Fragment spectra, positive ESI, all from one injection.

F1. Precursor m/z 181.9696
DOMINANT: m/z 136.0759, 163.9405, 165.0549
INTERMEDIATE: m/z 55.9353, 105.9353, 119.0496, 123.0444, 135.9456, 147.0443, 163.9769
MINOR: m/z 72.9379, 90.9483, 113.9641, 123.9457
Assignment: Likely inorganic or metal-containing ion. Retention 370 s.

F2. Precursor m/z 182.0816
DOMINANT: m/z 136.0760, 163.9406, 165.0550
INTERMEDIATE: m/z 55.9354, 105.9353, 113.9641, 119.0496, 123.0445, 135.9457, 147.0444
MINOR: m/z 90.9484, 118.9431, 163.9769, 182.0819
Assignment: [M+H]+ of C9H11NO3, probably Tyrosine, NC(Cc1ccc(O)cc1)C(=O)O. Retention 374 s.
Structure candidates for C9H11NO3 [M+H]+, most likely first: Tyrosine, NC(Cc1ccc(O)cc1)C(=O)O, p=0.77; none of these, p=0.23
Peaks: 119.0496 = C8H7O+ (CH5NO2 lost); 123.0445 = C7H7O2+ (C2H5NO lost); 136.0760 = C8H10NO+ tyrosine immonium; 147.0444 = C9H7O2+ (H2O + NH3 lost); 165.0550 = C9H9O3+ (NH3 lost); 182.0819 = precursor

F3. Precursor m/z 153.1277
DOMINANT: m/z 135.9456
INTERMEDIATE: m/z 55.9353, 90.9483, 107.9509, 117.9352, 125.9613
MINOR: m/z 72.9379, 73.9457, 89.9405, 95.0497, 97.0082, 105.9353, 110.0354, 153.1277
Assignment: Ion formula C10H17O+; adduct and structure open. This ion alone may not settle the call. Some main peaks are unassigned, so the spectrum may be mixed. Retention 375 s.

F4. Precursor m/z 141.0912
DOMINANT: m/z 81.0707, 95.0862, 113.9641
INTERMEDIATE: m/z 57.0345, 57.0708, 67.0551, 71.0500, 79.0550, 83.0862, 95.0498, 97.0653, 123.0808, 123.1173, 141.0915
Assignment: Ion C8H13O2+, likely [M+H]+ of C8H12O2; structure open. Retention 376 s.
Peaks: 57.0345 = C3H5O+ (C5H8O lost); 57.0708 = C4H9+ (C4H4O2 lost); 67.0551 = C5H7+ (C3H6O2 lost); 71.0500 = C4H7O+ (C4H6O lost); 79.0550 = C6H7+ (C2H6O2 lost); 81.0707 = C6H9+ (C2H4O2 lost); 83.0862 = C6H11+ (C2H2O2 lost); 95.0498 = C6H7O+ (C2H6O lost); 95.0862 = C7H11+ (CH2O2 lost); 97.0653 = C6H9O+ (C2H4O lost); 123.0808 = C8H11O+ (H2O lost); 141.0915 = precursor

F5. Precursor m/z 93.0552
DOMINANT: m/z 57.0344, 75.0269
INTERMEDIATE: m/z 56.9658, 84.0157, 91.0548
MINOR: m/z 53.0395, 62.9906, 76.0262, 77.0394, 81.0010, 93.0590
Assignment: Tentative composition C3H9O3+. This spectrum alone may not be enough to confirm it. Retention 376 s.

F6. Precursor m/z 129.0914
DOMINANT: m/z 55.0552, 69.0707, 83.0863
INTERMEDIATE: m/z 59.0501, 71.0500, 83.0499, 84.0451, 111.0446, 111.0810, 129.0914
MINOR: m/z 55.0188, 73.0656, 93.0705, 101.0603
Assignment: Ion C7H13O2+, likely [M+H]+ of C7H12O2; structure open. Retention 379 s.
Peaks: 55.0188 = C3H3O+ (C4H10O lost); 55.0552 = C4H7+ (C3H6O2 lost); 59.0501 = C3H7O+ (C4H6O lost); 69.0707 = C5H9+ (C2H4O2 lost); 71.0500 = C4H7O+ (C3H6O lost); 73.0656 = C4H9O+ (C3H4O lost); 83.0499 = C5H7O+ (C2H6O lost); 83.0863 = C6H11+ (CH2O2 lost); 93.0705 = C7H9+ (2 H2O lost); 101.0603 = C5H9O2+ (C2H4 lost); 111.0810 = C7H11O+ (H2O lost); 129.0914 = precursor

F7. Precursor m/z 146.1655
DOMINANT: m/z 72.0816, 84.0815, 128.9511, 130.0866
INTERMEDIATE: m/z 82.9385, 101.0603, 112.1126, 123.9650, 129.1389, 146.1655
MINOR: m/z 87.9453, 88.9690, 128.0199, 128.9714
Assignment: Ion formula C7H20N3+; adduct and structure open. Some main peaks are unassigned, so the spectrum may be mixed. Retention 380 s.

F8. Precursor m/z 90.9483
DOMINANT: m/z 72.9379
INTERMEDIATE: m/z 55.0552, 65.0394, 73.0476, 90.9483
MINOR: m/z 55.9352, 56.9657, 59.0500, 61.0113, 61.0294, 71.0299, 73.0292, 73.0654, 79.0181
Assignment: Precursor loses H2O to 72.9379. Retention 380 s.

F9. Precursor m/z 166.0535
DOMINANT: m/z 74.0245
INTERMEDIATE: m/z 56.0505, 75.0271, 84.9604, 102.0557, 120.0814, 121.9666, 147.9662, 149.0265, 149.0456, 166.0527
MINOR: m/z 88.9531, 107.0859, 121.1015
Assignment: [M+H]+ of C5H11NO3S; probably Methionine sulfoxide, C[S+]([O-])CCC(N)C(=O)O or a near isomer. Retention 382 s.
Structure candidates for C5H11NO3S [M+H]+, most likely first: Methionine sulfoxide, C[S+]([O-])CCC(N)C(=O)O, p=0.23; none of these, p=0.77
Peaks: 56.0505 = C3H6N+; 74.0245 = C2H4NO2+ (C3H8OS lost); 102.0557 = C4H8NO2+ (CH4OS lost); 149.0265 = C5H9O3S+ (NH3 lost); 166.0527 = precursor

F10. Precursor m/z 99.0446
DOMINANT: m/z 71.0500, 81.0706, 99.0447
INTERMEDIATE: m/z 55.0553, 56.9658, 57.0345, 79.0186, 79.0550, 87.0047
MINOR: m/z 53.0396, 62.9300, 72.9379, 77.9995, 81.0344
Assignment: Tentative composition C5H7O2+. Retention 383 s.

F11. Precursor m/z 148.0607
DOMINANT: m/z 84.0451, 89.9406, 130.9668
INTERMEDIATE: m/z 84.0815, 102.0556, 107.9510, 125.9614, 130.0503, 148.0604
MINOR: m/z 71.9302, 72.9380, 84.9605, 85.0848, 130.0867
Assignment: [M+H]+ of C5H9NO4, probably glutamic acid, NC(CCC(=O)O)C(=O)O. Retention 383 s.
Structure candidates for C5H9NO4 [M+H]+, most likely first: glutamic acid, NC(CCC(=O)O)C(=O)O, p=0.74; none of these, p=0.26
Peaks: 84.0451 = C4H6NO+ (CH2O2 + H2O lost); 102.0556 = C4H8NO2+ (CH2O2 lost); 130.0503 = C5H8NO3+ (H2O lost); 148.0604 = precursor

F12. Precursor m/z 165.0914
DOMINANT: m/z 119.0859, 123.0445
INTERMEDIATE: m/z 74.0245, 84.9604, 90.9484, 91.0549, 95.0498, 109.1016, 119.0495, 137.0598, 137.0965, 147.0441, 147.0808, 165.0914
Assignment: Precursor loses H2O to 147.0808, C3H6 to 123.0445, CH2O2 to 119.0859, C2H6O to 119.0495. Small ions: 119.0859 C9H11+, 109.1016 C8H13+, 95.0498 C6H7O+, 91.0549 C7H7+. Retention 384 s.

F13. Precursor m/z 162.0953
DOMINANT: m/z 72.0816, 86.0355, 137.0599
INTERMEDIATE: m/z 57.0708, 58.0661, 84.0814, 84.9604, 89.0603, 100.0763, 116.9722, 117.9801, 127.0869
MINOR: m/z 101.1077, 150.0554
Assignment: Small ions: 101.1077 C5H13N2+, 100.0763 C5H10NO+, 84.0814 C5H10N+, 72.0816 C4H10N+, 58.0661 C3H8N+, 57.0708 C4H9+. Retention 386 s.

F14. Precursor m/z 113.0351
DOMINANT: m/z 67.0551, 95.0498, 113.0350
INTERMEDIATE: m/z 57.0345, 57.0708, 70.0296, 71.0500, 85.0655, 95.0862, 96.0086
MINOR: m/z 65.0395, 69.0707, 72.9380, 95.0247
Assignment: Ion formula C4H5N2O2+; adduct and structure open. This scan alone may not settle the call. Some main peaks are unassigned, so the spectrum may be mixed. Retention 386 s.

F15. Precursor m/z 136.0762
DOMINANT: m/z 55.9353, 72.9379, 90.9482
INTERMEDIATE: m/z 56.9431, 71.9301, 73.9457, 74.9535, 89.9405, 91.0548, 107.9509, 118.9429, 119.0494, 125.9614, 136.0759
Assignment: Ion formula C8H10NO+; adduct and structure open. May be an in-source fragment. Some main peaks are unassigned, so the spectrum may be mixed. Retention 390 s.

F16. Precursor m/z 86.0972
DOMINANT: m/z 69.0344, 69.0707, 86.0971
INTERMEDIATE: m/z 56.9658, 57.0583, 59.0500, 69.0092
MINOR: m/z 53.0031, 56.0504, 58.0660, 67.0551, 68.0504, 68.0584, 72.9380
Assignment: Ion C5H12N+, likely [M+H]+ of C5H11N; structure open. Retention 391 s.
Structure candidates for C5H11N [M+H]+, most likely first: Piperidine, C1CCNCC1, p=0.16; pentan-2-imine, CCCC(C)=N, p=0.04; 2-Methylpyrrolidine, CC1CCCN1, p=0.03; none of these, p=0.77
Peaks: 58.0660 = C3H8N+ (C2H4 lost); 69.0707 = C5H9+ (NH3 lost); 86.0971 = precursor

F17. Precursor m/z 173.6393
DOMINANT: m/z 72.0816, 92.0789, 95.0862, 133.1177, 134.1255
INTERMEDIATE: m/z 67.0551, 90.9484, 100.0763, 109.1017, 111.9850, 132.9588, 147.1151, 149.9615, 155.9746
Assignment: Unassigned. Retention 392 s.

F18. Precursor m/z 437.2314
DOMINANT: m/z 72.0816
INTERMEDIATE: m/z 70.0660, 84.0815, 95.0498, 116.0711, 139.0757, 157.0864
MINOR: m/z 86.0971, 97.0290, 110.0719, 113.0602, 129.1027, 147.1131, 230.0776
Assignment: Small ions: 147.1131 C6H15N2O2+, 116.0711 C5H10NO2+, 113.0602 C6H9O2+, 97.0290 C5H5O2+, 95.0498 C6H7O+, 86.0971 C5H12N+, 84.0815 C5H10N+, 72.0816 C4H10N+, 70.0660 C4H8N+. Retention 398 s.

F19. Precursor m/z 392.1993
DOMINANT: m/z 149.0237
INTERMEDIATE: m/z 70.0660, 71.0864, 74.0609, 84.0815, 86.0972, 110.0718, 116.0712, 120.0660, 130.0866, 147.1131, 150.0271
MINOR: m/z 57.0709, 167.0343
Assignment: Small ions: 147.1131 C6H15N2O2+, 120.0660 C4H10NO3+, 116.0712 C5H10NO2+, 110.0718 C5H8N3+, 86.0972 C5H12N+, 84.0815 C5H10N+, 74.0609 C3H8NO+, 71.0864 C5H11+, 70.0660 C4H8N+, 57.0709 C4H9+. Retention 398 s.

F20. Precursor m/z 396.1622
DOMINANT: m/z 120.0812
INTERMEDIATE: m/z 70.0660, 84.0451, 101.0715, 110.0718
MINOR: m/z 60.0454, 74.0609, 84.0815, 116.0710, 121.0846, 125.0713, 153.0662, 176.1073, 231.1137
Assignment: Small ions: 120.0812 C8H10N+, 116.0710 C5H10NO2+, 110.0718 C5H8N3+, 101.0715 C4H9N2O+, 84.0815 C5H10N+, 84.0451 C4H6NO+, 74.0609 C3H8NO+, 70.0660 C4H8N+. Tentative formulas, best first: C14H26N3O10+, score 0.42. Retention 405 s.

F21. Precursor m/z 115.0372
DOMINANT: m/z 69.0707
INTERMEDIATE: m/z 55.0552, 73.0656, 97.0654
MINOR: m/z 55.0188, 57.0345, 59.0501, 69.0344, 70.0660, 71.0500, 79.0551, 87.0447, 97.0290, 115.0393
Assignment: Small ions: 59.0501 C3H7O+. Retention 405 s.

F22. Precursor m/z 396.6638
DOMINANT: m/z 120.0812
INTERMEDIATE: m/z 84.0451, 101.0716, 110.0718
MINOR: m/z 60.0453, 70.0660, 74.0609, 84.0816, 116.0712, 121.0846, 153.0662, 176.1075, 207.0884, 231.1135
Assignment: Small ions: 120.0812 C8H10N+, 116.0712 C5H10NO2+, 110.0718 C5H8N3+, 101.0716 C4H9N2O+, 84.0816 C5H10N+, 84.0451 C4H6NO+, 74.0609 C3H8NO+, 70.0660 C4H8N+, 60.0453 C2H6NO+. Retention 406 s.

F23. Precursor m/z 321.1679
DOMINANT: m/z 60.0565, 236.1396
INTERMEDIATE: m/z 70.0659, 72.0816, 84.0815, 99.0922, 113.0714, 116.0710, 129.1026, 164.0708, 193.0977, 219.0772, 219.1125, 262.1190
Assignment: Small ions: 116.0710 C5H10NO2+, 113.0714 C5H9N2O+, 99.0922 C5H11N2+, 84.0815 C5H10N+, 72.0816 C4H10N+, 70.0659 C4H8N+. Tentative formulas, best first: C14H21N6O3+, score 0.13. Retention 407 s.

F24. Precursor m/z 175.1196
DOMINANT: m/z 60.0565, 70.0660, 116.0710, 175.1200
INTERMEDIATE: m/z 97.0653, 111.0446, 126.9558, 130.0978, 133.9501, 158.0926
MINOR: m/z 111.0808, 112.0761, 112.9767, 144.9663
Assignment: [M+H]+ of C6H14N4O2, probably Arginine, NC(N)=NCCCC(N)C(=O)O. Retention 407 s.
Structure candidates for C6H14N4O2 [M+H]+, most likely first: Arginine, NC(N)=NCCCC(N)C(=O)O, p=0.82; none of these, p=0.18
Peaks: 70.0660 = C4H8N+; 116.0710 = C5H10NO2+ (*CCCC(N)C(=O)O); 130.0978 = C5H12N3O+ (CH3NO lost); 158.0926 = C6H12N3O2+ (NH3 lost); 175.1200 = precursor

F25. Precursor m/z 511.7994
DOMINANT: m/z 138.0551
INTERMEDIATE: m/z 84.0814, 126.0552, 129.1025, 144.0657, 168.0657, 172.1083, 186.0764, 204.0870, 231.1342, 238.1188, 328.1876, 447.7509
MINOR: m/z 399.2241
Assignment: Small ions: 172.1083 C7H14N3O2+, 144.0657 C6H10NO3+, 84.0814 C5H10N+. Retention 413 s.

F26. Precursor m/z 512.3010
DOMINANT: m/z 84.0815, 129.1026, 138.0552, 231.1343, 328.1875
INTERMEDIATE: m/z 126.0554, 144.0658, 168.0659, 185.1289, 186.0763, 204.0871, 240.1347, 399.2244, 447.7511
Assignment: Small ions: 144.0658 C6H10NO3+, 84.0815 C5H10N+. Retention 413 s.

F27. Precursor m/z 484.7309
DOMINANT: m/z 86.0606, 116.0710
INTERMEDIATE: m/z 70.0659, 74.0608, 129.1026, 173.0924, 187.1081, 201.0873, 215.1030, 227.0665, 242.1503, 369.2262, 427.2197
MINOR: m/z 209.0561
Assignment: Small ions: 173.0924 C7H13N2O3+, 116.0710 C5H10NO2+, 86.0606 C4H8NO+, 74.0608 C3H8NO+, 70.0659 C4H8N+. Retention 415 s.

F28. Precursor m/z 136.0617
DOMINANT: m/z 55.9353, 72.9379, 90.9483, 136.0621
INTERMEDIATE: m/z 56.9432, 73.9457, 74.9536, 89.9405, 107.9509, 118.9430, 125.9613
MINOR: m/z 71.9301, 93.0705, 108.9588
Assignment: Tentative composition C5H6N5+. Some main peaks are unassigned, so the spectrum may be mixed. Retention 419 s.

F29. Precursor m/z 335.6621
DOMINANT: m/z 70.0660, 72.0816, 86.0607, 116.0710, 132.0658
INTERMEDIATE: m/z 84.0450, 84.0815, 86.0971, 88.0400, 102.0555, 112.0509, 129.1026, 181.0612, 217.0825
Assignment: Small ions: 132.0658 C5H10NO3+, 116.0710 C5H10NO2+, 112.0509 C4H6N3O+, 102.0555 C4H8NO2+, 88.0400 C3H6NO2+, 86.0971 C5H12N+, 86.0607 C4H8NO+, 84.0815 C5H10N+, 84.0450 C4H6NO+, 72.0816 C4H10N+, 70.0660 C4H8N+. Retention 421 s.

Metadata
Organism or sample type: Mus musculus
MS platform: Q-Exactive
Preparation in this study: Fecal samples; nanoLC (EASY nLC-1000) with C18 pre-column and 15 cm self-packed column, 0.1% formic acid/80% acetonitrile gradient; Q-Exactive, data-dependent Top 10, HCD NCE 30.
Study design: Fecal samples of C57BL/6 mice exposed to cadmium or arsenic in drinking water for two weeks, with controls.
Medium: drinking water
Time: 2 weeks exposure
Method: nanoLC Q-Exactive positive DDA
Strain: C57BL/6
Material: feces
Data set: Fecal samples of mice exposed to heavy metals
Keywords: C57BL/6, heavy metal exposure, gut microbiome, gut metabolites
